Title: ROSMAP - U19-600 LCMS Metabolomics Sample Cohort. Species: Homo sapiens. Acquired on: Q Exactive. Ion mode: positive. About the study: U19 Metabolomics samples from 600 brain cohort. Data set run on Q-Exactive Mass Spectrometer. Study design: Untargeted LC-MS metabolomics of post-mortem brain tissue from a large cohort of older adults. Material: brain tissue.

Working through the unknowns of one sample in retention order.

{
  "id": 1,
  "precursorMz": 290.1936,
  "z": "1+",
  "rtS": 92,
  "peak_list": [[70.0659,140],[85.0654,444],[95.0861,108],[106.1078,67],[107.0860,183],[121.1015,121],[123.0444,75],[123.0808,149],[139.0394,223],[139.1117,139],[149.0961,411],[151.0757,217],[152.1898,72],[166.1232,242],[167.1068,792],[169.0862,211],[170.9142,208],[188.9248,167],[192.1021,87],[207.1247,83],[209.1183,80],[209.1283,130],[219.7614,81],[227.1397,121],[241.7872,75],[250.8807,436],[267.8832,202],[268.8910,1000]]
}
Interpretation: Fragments with one fitting formula: 121.1015 C9H13+, 107.0860 C8H11+, 95.0861 C7H11+, 85.0654 C5H9O+.

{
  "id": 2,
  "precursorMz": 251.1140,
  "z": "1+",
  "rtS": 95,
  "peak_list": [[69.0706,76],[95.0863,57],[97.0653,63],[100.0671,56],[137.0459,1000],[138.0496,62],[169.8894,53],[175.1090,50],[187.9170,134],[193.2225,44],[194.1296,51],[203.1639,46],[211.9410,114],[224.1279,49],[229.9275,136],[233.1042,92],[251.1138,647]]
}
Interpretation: Formula candidates: C11H15N4O3+ (36% of fragment height). Top candidate: [M+H]+ of C11H14N4O3. Assuming C11H15N4O3+: peaks explained: 233.1042 C11H13N4O2+, 137.0459 C5H5N4O+, 97.0653 C6H9O+, 95.0863 C7H11+, 69.0706 C5H9+.

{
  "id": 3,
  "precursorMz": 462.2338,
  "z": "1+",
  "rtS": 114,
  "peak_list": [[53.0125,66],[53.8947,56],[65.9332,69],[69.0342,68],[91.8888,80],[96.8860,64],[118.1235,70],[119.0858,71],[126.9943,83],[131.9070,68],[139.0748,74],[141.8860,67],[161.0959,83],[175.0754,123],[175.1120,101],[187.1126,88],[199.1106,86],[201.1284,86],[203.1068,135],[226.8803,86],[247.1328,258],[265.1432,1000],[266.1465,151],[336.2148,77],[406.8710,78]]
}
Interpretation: C21H36NO10+; most likely C21H32O10 as [M+NH4]+. No structure assigned.

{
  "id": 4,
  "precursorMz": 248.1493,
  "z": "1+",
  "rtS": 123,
  "peak_list": [[81.0705,270,"C6H9+ (loss of C5H13NO5)"],[84.0450,186],[88.0399,119],[107.0860,160,"C8H11+ (loss of C3H11NO5)"],[109.0652,123,"C7H9O+ (loss of C4H13NO4)"],[111.0445,250,"C6H7O2+ (loss of C5H15NO3)"],[111.0808,109,"C7H11O+ (loss of C4H11NO4)"],[124.0872,201],[125.0599,249,"C7H9O2+ (loss of C4H13NO3)"],[125.0964,116,"C8H13O+ (loss of C3H9NO4)"],[130.0499,292],[130.0869,91],[135.0444,114,"C8H7O2+ (loss of C3H15NO3)"],[139.0752,93,"C8H11O2+ (loss of C3H11NO3)"],[149.0962,232,"C10H13O+ (loss of CH9NO4)"],[153.0546,296,"C8H9O3+ (loss of C3H13NO2)"],[153.0909,223,"C9H13O2+ (loss of C2H9NO3)"],[167.1067,221,"C10H15O2+ (loss of CH7NO3)"],[171.0653,1000,"C8H11O4+ (loss of C3H11NO)"],[172.0685,95],[177.0909,137,"C11H13O2+ (loss of H9NO3)"],[184.0791,497],[185.1172,114,"C10H17O3+ (loss of CH5NO2)"],[195.1017,237,"C11H15O3+ (loss of 2 H2O + NH3)"],[213.1118,394,"C11H17O4+ (loss of H2O + NH3)"],[224.9273,299],[230.0846,163],[231.0876,104]]
}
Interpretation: Tentative composition C11H22NO5+.

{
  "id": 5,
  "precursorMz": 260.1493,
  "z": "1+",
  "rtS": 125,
  "peak_list": [[70.0659,75,"C4H8N+ (loss of C8H14O5)"],[81.0341,132,"C5H5O+ (loss of C7H17NO4)"],[81.0706,49,"C6H9+ (loss of C6H13NO5)"],[85.0290,68,"C4H5O2+ (loss of C8H17NO3)"],[95.0496,67,"C6H7O+ (loss of C6H15NO4)"],[98.9846,394],[99.0444,55,"C5H7O2+ (loss of C7H15NO3)"],[100.0397,421,"C4H6NO2+ (loss of C8H16O3)"],[109.0287,184,"C6H5O2+ (loss of C6H17NO3)"],[118.0502,205,"C4H8NO3+ (loss of C8H14O2)"],[123.0806,77,"C8H11O+ (loss of C4H11NO4)"],[125.0600,65,"C7H9O2+ (loss of C5H13NO3)"],[127.0393,77,"C6H7O3+ (loss of C6H15NO2)"],[146.0448,1000,"C5H8NO4+ (loss of C7H14O)"],[147.0483,74],[153.0912,47,"C9H13O2+ (loss of C3H9NO3)"],[167.0705,52,"C9H11O3+ (loss of C3H11NO2)"],[179.1062,62,"C11H15O2+ (loss of CH7NO3)"],[181.0859,47,"C10H13O3+ (loss of C2H9NO2)"],[181.1224,55,"C11H17O2+ (loss of CH5NO3)"],[189.0916,48,"C12H13O2+ (loss of H9NO3)"],[207.1015,70,"C12H15O3+ (loss of 2 H2O + NH3)"],[209.0809,55],[209.1178,45],[214.1436,138,"C11H20NO3+ (loss of CH2O2)"],[225.1119,92,"C12H17O4+ (loss of H2O + NH3)"],[227.0913,96],[237.9088,49]]
}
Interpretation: C12H22NO5+; most likely C12H21NO5 as [M+H]+. No structure assigned. Likely class: Carboxylic acids and derivatives.

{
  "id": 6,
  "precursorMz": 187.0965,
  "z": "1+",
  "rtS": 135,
  "peak_list": [[79.0548,97,"C6H7+ (loss of C3H8O4)"],[81.0705,165,"C6H9+ (loss of C3H6O4)"],[95.0860,318,"C7H11+ (loss of C2H4O4)"],[96.0893,26],[97.0652,32],[105.0702,118,"C8H9+ (loss of CH6O4)"],[123.0806,1000,"C8H11O+ (loss of CH2O2 + H2O)"],[124.0839,96],[125.0598,31],[133.0648,25],[141.0910,100,"C8H13O2+ (loss of CH2O2)"],[151.0753,366,"C9H11O2+ (loss of 2 H2O)"],[152.0787,38],[169.0859,157,"C9H13O3+ (loss of H2O)"],[187.0964,63,"C9H15O4+ precursor"]]
}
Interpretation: C9H15O4+; most likely C9H14O4 as [M+H]+. No structure assigned.

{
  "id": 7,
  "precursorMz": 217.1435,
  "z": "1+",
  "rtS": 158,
  "peak_list": [[55.0187,38],[55.0550,625,"C4H7+ (loss of C7H14O4)"],[56.0584,25],[57.0343,264,"C3H5O+ (loss of C8H16O3)"],[67.0550,187,"C5H7+ (loss of C6H14O4)"],[69.0342,54,"C4H5O+ (loss of C7H16O3)"],[69.0706,167,"C5H9+ (loss of C6H12O4)"],[79.0549,382,"C6H7+ (loss of C5H14O4)"],[81.0705,193,"C6H9+ (loss of C5H12O4)"],[83.0497,61,"C5H7O+ (loss of C6H14O3)"],[83.0861,309,"C6H11+ (loss of C5H10O4)"],[84.0895,24],[95.0860,33],[97.1016,1000,"C7H13+ (loss of C4H8O4)"],[98.1050,96],[101.0965,28],[107.0859,381,"C8H11+ (loss of C3H10O4)"],[108.0893,29],[109.1015,103,"C8H13+ (loss of C3H8O4)"],[125.0963,573,"C8H13O+ (loss of C3H8O3)"],[126.0996,51],[143.1068,65,"C8H15O2+ (loss of C3H6O2)"],[155.1067,95,"C9H15O2+ (loss of C2H6O2)"],[172.1331,123],[173.1172,107,"C9H17O3+ (loss of C2H4O)"],[176.9719,28],[183.1014,23],[217.1434,887,"C11H21O4+ precursor"]]
}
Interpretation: A weak lead: MG 8:0;O, C11H22O5, [M+H-H2O]+.

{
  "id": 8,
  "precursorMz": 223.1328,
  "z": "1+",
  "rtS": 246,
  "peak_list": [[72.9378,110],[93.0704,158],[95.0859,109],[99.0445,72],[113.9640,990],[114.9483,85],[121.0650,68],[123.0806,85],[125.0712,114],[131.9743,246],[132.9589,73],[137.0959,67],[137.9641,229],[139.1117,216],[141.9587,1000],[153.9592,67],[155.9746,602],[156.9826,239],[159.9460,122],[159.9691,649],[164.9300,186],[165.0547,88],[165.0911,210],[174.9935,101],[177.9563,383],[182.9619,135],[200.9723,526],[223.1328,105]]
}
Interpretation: Tentative composition C13H19O3+. This ion alone may not settle the call. Much of the strong signal is not assigned to this ion.

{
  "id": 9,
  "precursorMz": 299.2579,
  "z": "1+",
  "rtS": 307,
  "peak_list": [[55.0550,197,"C4H7+"],[57.0707,597,"C4H9+"],[67.0549,326,"C5H7+"],[69.0705,570,"C5H9+"],[71.0862,577,"C5H11+"],[81.0705,1000,"C6H9+"],[83.0861,562,"C6H11+"],[85.1018,183,"C6H13+"],[93.0702,157,"C7H9+"],[95.0861,792,"C7H11+"],[97.1016,589,"C7H13+"],[107.0859,282,"C8H11+ (loss of C10H24O3)"],[109.1015,403,"C8H13+ (loss of C10H22O3)"],[111.1172,245,"C8H15+ (loss of C10H20O3)"],[121.1014,210,"C9H13+ (loss of C9H22O3)"],[123.1170,290,"C9H15+ (loss of C9H20O3)"],[133.1013,217,"C10H13+ (loss of C8H22O3)"],[135.1167,165,"C10H15+ (loss of C8H20O3)"],[141.1274,242,"C9H17O+ (loss of C9H18O2)"],[147.1168,181,"C11H15+ (loss of C7H20O3)"],[155.1432,309,"C10H19O+ (loss of C8H16O2)"],[161.1325,135,"C12H17+ (loss of C6H18O3)"],[164.9299,147],[165.1275,130],[186.9120,222],[245.2265,291,"C18H29+ (loss of 3 H2O)"],[263.2373,210,"C18H31O+ (loss of 2 H2O)"],[281.2481,121,"C18H33O2+ (loss of H2O)"]]
}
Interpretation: C18H35O3+; most likely C18H34O3 as [M+H]+. No structure assigned. Likely class: Fatty Acyls.
Candidates for C18H34O3 [M+H]+, with the chance of each: 9-Oxooctadecanoic acid, CCCCCCCCCC(=O)CCCCCCCC(=O)O, p=46%; 10-Oxooctadecanoic acid, CCCCCCCCC(=O)CCCCCCCCC(=O)O, p=5%; FA 18:1+1O, CCCCCCCCC1OC1CCCCCCCC(=O)O, p=4%; not listed, p=45%
